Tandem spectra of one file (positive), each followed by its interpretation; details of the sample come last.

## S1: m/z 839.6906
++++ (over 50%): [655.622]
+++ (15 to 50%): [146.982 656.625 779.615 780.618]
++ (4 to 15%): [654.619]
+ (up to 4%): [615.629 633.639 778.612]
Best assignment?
Tentatively the lipid SM 42:1;O2 (C47H95N2O6P, [M+Na]+). The selected precursor is its M+2 isotope peak. Retention 24.5 min.

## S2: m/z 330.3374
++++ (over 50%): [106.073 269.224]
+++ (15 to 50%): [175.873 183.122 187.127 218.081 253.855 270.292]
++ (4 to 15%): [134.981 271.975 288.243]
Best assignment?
The ion is C20H44NO2+. Much of the strong signal is not assigned to this ion. Retention 24.5 min.

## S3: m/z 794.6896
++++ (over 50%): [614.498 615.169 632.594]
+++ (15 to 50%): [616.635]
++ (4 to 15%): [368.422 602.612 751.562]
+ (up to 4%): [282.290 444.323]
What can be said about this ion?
The ion is C48H92NO7+. A better scan would help confirm this. Retention 24.6 min.

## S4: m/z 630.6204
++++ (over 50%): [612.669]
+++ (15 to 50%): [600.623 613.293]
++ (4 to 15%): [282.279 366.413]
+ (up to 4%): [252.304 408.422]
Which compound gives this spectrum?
Reads as inorganic or metal-containing ion. Retention 24.6 min.

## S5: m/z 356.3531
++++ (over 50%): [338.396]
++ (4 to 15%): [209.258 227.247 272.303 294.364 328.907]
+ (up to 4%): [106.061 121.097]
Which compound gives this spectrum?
Best ion formula, uncertain: C22H46NO2+. Much of the strong signal is not assigned to this ion. Retention 24.6 min.

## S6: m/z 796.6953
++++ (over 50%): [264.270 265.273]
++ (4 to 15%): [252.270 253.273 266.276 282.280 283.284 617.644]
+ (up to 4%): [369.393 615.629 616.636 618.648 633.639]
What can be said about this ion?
Likely the lipid HexCer 42:1;O2 (C48H93NO8, [M+H-H2O]+). The selected precursor is its M+2 isotope peak. Retention 24.6 min.

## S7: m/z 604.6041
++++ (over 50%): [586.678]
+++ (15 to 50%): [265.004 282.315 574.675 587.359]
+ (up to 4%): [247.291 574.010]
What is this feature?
Reads as inorganic or metal-containing ion. Retention 24.7 min.

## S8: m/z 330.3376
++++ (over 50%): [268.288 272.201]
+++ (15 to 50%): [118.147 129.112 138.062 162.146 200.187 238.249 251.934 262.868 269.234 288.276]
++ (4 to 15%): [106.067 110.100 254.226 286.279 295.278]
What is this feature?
Best ion formula, uncertain: C20H44NO2+. Much of the strong signal is not assigned to this ion. Retention 24.7 min.

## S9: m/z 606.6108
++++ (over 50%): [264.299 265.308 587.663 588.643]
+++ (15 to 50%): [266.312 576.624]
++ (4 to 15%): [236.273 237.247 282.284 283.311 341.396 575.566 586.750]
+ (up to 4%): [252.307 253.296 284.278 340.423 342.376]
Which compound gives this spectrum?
Best ion formula, uncertain: C40H78NO2+. The selected precursor is its M+2 isotope peak. Retention 24.7 min.

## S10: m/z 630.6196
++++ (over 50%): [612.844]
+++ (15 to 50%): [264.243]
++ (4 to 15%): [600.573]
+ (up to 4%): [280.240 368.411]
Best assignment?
The ion is C42H80NO2+. A better scan would help confirm this. Much of the strong signal is not assigned to this ion. Retention 24.7 min.

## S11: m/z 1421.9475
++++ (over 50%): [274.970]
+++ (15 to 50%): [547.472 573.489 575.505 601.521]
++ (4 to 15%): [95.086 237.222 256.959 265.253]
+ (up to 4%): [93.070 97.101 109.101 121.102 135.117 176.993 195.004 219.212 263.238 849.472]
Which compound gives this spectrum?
Tentatively the lipid CL 68:5 (C77H140O17P2, [M+Na]+). Another ion of the same compound would help confirm this. Retention 24.7 min.
Assigned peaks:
  274.970: C3H10NaO9P2+
  265.253: C18H33O+
  256.959: C3H8NaO8P2+
  237.222: C16H29O+
  95.086: C7H11+

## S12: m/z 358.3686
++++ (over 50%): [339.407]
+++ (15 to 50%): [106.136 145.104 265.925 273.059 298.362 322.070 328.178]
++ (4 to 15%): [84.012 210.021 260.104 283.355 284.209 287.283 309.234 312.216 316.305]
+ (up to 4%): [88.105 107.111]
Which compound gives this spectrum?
Best ion formula, uncertain: C22H48NO2+. Retention 24.8 min.

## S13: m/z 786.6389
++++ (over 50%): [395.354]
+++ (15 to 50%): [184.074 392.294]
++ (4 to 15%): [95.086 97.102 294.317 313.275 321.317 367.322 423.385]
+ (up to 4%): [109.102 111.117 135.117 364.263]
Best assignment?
Tentatively the lipid PE O-40:2 (C45H88NO7P, [M+H]+). Retention 24.9 min.
Assigned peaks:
  423.385: C27H51O3+
  395.354: C25H47O3+
  392.294: C20H43NO4P+
  367.322: C23H43O3+
  321.317: C22H41O+
  313.275: C19H37O3+
  294.317: C20H40N+
  184.074: C5H15NO4P+
  97.102: C7H13+
  95.086: C7H11+

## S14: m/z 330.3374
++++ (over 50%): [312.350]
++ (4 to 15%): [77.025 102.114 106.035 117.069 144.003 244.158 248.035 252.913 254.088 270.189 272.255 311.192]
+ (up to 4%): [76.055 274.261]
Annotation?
Best ion formula, uncertain: C20H44NO2+. Much of the strong signal is not assigned to this ion. Retention 25.0 min.

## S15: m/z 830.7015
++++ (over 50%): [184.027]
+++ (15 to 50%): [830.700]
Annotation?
Best ion formula, uncertain: C48H97NO7P+. A better scan would help confirm this. Retention 25.0 min.

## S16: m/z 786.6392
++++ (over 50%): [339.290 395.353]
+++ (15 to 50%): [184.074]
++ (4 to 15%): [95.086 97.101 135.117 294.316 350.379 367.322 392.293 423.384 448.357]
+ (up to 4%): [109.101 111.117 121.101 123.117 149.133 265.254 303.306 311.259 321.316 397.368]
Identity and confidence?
Tentatively the lipid PE O-40:2 (C45H88NO7P, [M+H]+). Retention 25.0 min.
Assigned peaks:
  448.357: C24H51NO4P+
  423.384: C27H51O3+
  395.353: C25H47O3+
  392.293: C20H43NO4P+
  367.322: C23H43O3+
  350.379: C24H48N+
  339.290: C21H39O3+
  294.316: C20H40N+
  184.074: C5H15NO4P+
  135.117: C10H15+
  97.101: C7H13+
  95.086: C7H11+

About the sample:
Species: Homo sapiens
Acquired on: LTQ Orbitrap Velos
Time: 48 h
Treatment: viral protein orf9c plasmid
Material: cells
Strain: HEK293T
Project: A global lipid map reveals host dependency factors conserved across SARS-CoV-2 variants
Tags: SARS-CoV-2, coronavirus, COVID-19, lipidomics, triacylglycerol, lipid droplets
